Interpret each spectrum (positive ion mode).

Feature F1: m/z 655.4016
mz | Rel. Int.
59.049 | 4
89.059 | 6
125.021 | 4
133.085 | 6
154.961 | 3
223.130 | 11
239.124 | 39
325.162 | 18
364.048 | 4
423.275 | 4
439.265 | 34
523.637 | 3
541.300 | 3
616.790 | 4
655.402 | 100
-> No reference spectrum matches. Formula: undetermined. Low-mass fragments fit 133.085 C6H13O3+, 89.059 C4H9O2+, 59.049 C3H7O+. Possible markers: 133.085 (polyethylene glycol unit). It comes off at 8.9 min.

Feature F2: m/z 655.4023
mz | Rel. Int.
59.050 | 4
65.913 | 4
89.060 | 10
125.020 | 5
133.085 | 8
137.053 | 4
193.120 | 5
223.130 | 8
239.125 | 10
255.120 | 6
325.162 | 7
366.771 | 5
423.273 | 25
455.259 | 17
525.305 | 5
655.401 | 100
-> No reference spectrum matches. Formula: undetermined. Low-mass fragments fit 133.085 C6H13O3+, 89.060 C4H9O2+. Possible markers: 133.085 (polyethylene glycol unit), 89.060 (polyethylene glycol unit). It comes off at 9.0 min.

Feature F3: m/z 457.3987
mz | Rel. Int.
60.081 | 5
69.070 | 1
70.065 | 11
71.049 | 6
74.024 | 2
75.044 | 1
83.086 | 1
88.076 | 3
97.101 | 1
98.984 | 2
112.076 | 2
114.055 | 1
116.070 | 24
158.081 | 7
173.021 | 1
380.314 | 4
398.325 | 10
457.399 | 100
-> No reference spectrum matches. Ranked ion formulas (unconfirmed): C26H53N2O4+, score 0.80. Top candidate: [M+H]+ of C26H52N2O4. Assuming C26H53N2O4+: fragment formulas: 398.325 C23H44NO4+, 380.314 C23H42NO3+, 158.081 C7H12NO3+, 116.070 C5H10NO2+, 114.055 C5H8NO2+, 112.076 C6H10NO+, 88.076 C4H10NO+, 83.086 C6H11+, 74.024 C2H4NO2+, 71.049 C4H7O+, 70.065 C4H8N+, 69.070 C5H9+, 60.081 C3H10N+. Precursor loses C3H9N to 398.325. It comes off at 9.3 min.

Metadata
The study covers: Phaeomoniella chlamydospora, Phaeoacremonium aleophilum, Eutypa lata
MS platform: Q Exactive
Sample: material: fungal culture extract
Project: Fungal Siderophores
